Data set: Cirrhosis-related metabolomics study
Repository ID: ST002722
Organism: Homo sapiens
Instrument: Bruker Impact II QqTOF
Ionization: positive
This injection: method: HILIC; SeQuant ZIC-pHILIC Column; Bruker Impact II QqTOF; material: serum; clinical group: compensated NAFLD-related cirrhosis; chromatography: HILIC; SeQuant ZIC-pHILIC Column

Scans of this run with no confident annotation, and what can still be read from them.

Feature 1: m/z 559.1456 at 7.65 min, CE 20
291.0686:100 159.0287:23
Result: Ion formula C20H24N8NaO10+; adduct and structure open. Class: Purine nucleosides.

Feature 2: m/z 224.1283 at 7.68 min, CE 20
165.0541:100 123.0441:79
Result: [M]+ of C12H18NO3; best candidate, uncertain: tyrosine betaine, C[N+](C)(C)C(Cc1ccc(O)cc1)C(=O)O. A better scan would help confirm this.
Chance of each structure for C12H18NO3 [M]+: tyrosine betaine, C[N+](C)(C)C(Cc1ccc(O)cc1)C(=O)O (67%) | something else (33%)
Peak formulas, by exact mass: m/z 165.0541 C9H9O3+ loss of C3H9N | m/z 123.0441 C7H7O2+

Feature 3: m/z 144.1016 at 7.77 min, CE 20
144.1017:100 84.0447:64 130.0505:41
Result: Ion formula C7H14NO2+; adduct and structure open.
Peak formulas, by exact mass: m/z 144.1017 C7H14NO2+ (precursor) | m/z 84.0447 C4H6NO+ loss of C3H8O

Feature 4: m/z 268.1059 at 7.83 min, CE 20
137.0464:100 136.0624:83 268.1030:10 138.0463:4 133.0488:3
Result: [M+H]+ of C10H13N5O4, probably Adenosine, Nc1ncnc2c1ncn2C1OC(CO)C(O)C1O. Class: Purine nucleosides.
Chance of each structure for C10H13N5O4 [M+H]+: Adenosine, Nc1ncnc2c1ncn2C1OC(CO)C(O)C1O (81%) | something else (19%)
Peak formulas, by exact mass: m/z 268.1030 C10H14N5O4+ (precursor) | m/z 137.0464 C5H5N4O+ | m/z 136.0624 C5H6N5+ protonated adenine

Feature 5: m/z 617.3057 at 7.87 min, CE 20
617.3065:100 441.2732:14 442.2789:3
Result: [M+H]+ of C32H44N2O10; best candidate, uncertain: COc1ccc(CCN(CCCC(C#N)(c2ccc(OC)c(OC)c2)C(C)C)C2OC(C(=O)O)C(O)C(O)C2O)cc1OC.
Chance of each structure for C32H44N2O10 [M+H]+: COc1ccc(CCN(CCCC(C#N)(c2ccc(OC)c(OC)c2)C(C)C)C2OC(C(=O)O)C(O)C(O)C2O)cc1OC (65%) | something else (35%)

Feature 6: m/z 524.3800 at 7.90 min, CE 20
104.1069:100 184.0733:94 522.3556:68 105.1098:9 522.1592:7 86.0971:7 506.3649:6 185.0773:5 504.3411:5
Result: Low-mass fragments fit 104.1069 C5H14NO+, 86.0971 C5H12N+.

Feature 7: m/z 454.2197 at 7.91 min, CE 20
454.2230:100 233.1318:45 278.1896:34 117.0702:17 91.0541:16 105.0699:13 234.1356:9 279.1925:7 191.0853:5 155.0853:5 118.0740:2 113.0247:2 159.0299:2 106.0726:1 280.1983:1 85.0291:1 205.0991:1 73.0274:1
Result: [M+H]+ of C26H31NO6, probably C[N+](C)(CCC=C1c2ccccc2CCc2ccccc21)C1OC(C(=O)[O-])C(O)C(O)C1O.
Chance of each structure for C26H31NO6 [M+H]+: C[N+](C)(CCC=C1c2ccccc2CCc2ccccc21)C1OC(C(=O)[O-])C(O)C(O)C1O (76%) | something else (24%)
Peak formulas, by exact mass: m/z 454.2230 C26H32NO6+ (precursor) | m/z 278.1896 C20H24N+ | m/z 233.1318 C18H17+ | m/z 191.0853 C15H11+ | m/z 155.0853 C12H11+ | m/z 117.0702 C9H9+ | m/z 105.0699 C8H9+ | m/z 91.0541 C7H7+ benzyl/tropylium

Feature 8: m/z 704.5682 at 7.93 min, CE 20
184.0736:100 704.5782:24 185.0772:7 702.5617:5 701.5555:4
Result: Ion C39H79NO7P+, likely [M+H]+ of C39H78NO7P; structure open. Class: Glycerophospholipids. A better scan would help confirm this.
Peak formulas, by exact mass: m/z 184.0736 C5H15NO4P+

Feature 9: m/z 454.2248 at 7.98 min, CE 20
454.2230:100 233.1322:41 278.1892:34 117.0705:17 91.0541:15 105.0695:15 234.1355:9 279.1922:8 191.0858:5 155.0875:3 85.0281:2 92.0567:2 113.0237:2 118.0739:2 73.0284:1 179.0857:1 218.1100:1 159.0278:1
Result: [M+H]+ of C26H31NO6, probably C[N+](C)(CCC=C1c2ccccc2CCc2ccccc21)C1OC(C(=O)[O-])C(O)C(O)C1O.
Chance of each structure for C26H31NO6 [M+H]+: C[N+](C)(CCC=C1c2ccccc2CCc2ccccc21)C1OC(C(=O)[O-])C(O)C(O)C1O (76%) | something else (24%)
Peak formulas, by exact mass: m/z 454.2230 C26H32NO6+ (precursor) | m/z 278.1892 C20H24N+ | m/z 233.1322 C18H17+ | m/z 191.0858 C15H11+ | m/z 155.0875 C12H11+ | m/z 117.0705 C9H9+ | m/z 113.0237 C5H5O3+ | m/z 105.0695 C8H9+ | m/z 91.0541 C7H7+ benzyl/tropylium | m/z 85.0281 C4H5O2+

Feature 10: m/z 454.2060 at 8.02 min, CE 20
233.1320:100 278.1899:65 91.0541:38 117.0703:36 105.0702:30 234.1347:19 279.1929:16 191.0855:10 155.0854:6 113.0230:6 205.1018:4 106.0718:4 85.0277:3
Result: Tentative formulas, best first: C22H32NO9+, score 0.30.

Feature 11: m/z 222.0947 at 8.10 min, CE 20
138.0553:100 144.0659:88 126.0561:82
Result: [M+H]+ of C8H15NO6: N-acetylglucosamine, CC(=O)NC1C(O)OC(CO)C(O)C1O, or an isomer much like it. Class: Organooxygen compounds.
Chance of each structure for C8H15NO6 [M+H]+: N-acetylglucosamine, CC(=O)NC1C(O)OC(CO)C(O)C1O (23%) | N-Acetyl-D-Mannosamine, CC(=O)NC(C=O)C(O)C(O)C(O)CO (12%) | CC(=O)NC1(O)CC(O)OC(CO)C1O (5%) | something else (60%)
Peak formulas, by exact mass: m/z 144.0659 C6H10NO3+ loss of C2H6O3 | m/z 138.0553 C7H8NO2+ loss of CH8O4 | m/z 126.0561 C6H8NO2+ loss of C2H8O4

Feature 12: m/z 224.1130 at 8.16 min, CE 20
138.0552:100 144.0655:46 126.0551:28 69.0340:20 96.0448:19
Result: Tentative composition C8H18NO6+. Class: Organooxygen compounds.
Chance of each structure for C8H17NO6 [M+H]+: N-(1,3,4,5,6-pentahydroxyhexan-2-yl)acetamide, CC(=O)NC(CO)C(O)C(O)C(O)CO (9%) | 5-amino-6-(2-hydroxyethoxy)-2-(hydroxymethyl)oxane-3,4-diol, NC1C(OCCO)OC(CO)C(O)C1O (6%) | something else (85%)
Peak formulas, by exact mass: m/z 144.0655 C6H10NO3+ loss of C2H8O3 | m/z 138.0552 C7H8NO2+ loss of CH10O4 | m/z 126.0551 C6H8NO2+ loss of C2H10O4 | m/z 96.0448 C5H6NO+ | m/z 69.0340 C4H5O+

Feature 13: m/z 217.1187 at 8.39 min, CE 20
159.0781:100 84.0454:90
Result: Ion C9H17N2O4+, likely [M+H]+ of C9H16N2O4; structure open. Class: Carboxylic acids and derivatives. A better scan would help confirm this.
Chance of each structure for C9H16N2O4 [M+H]+: CC(=O)CCNC(CCC(N)=O)C(=O)O (in silico) (11%) | something else (89%)
Peak formulas, by exact mass: m/z 159.0781 C6H11N2O3+ loss of C3H6O | m/z 84.0454 C4H6NO+

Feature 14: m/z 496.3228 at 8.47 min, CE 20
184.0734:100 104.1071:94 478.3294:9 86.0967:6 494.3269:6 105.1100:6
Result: Low-mass fragments fit 104.1071 C5H14NO+, 86.0967 C5H12N+.

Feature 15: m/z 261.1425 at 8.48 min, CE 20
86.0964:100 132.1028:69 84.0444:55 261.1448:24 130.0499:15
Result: Tentatively gamma-Glutamylleucine, CC(C)CC(NC(=O)CCC(N)C(=O)O)C(=O)O or a related isomer (C11H20N2O5, [M+H]+). Class: Carboxylic acids and derivatives.
Chance of each structure for C11H20N2O5 [M+H]+: gamma-Glutamylleucine, CC(C)CC(NC(=O)CCC(N)C(=O)O)C(=O)O (57%) | gamma-Glu-Ile, CCC(C)C(NC(=O)CCC(N)C(=O)O)C(=O)O (15%) | 2-[[(4S)-4-amino-4-carboxybutanoyl]amino]hexanoic acid, CCCCC(NC(=O)CCC(N)C(=O)O)C(=O)O (8%) | something else (20%)
Peak formulas, by exact mass: m/z 261.1448 C11H21N2O5+ (precursor) | m/z 132.1028 C6H14NO2+ | m/z 130.0499 C5H8NO3+ | m/z 86.0964 C5H12N+ | m/z 84.0444 C4H6NO+

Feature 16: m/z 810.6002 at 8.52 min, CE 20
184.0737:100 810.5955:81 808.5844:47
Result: Probably PC 38:4, C46H84NO8P, as [M+H]+. A better scan would help confirm this.
Peak formulas, by exact mass: m/z 810.5955 C46H85NO8P+ (precursor) | m/z 184.0737 C5H15NO4P+

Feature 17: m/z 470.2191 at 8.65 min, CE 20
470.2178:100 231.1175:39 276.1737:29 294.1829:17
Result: Tentative composition C26H32NO7+.
Peak formulas, by exact mass: m/z 470.2178 C26H32NO7+ (precursor) | m/z 276.1737 C20H22N+ | m/z 231.1175 C18H15+

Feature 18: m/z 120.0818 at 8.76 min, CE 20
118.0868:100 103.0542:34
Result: Ion formula C8H10N+; adduct and structure open. A better scan would help confirm this. Some main peaks are unassigned, so the spectrum may be mixed.

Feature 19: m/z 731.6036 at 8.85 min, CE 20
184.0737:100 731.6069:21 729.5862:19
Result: Ion formula C41H84N2O6P+; adduct and structure open. Class: Sphingolipids.
Peak formulas, by exact mass: m/z 731.6069 C41H84N2O6P+ (precursor) | m/z 184.0737 C5H15NO4P+

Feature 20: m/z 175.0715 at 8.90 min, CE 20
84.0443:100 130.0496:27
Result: Ion C6H11N2O4+, likely [M+H]+ of C6H10N2O4; structure open.
Peak formulas, by exact mass: m/z 130.0496 C5H8NO3+ loss of CH3NO | m/z 84.0443 C4H6NO+ loss of C2H5NO3

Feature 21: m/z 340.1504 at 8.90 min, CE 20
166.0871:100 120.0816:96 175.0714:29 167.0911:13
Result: Tentative composition C15H22N3O6+. Class: Carboxylic acids and derivatives.
Peak formulas, by exact mass: m/z 175.0714 C6H11N2O4+ | m/z 166.0871 C9H12NO2+ | m/z 120.0816 C8H10N+

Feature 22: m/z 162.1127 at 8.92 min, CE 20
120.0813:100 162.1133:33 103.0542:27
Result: Tentative composition C7H16NO3+. This ion alone may not settle the call. Some main peaks are unassigned, so the spectrum may be mixed.

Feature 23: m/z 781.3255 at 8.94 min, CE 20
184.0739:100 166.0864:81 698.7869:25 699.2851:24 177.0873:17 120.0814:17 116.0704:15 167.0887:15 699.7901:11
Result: Likely multiply charged ion. This ion alone may not settle the call.

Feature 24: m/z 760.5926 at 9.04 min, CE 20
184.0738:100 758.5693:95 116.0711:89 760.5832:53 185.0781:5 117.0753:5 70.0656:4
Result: Probably PC 34:1, C42H82NO8P, as [M+H]+.
Peak formulas, by exact mass: m/z 760.5832 C42H83NO8P+ (precursor) | m/z 184.0738 C5H15NO4P+ | m/z 116.0711 C5H10NO2+ | m/z 70.0656 C4H8N+

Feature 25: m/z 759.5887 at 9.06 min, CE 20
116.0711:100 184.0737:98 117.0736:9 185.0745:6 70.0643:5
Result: Low-mass fragments fit 116.0711 C5H10NO2+, 70.0643 C4H8N+.
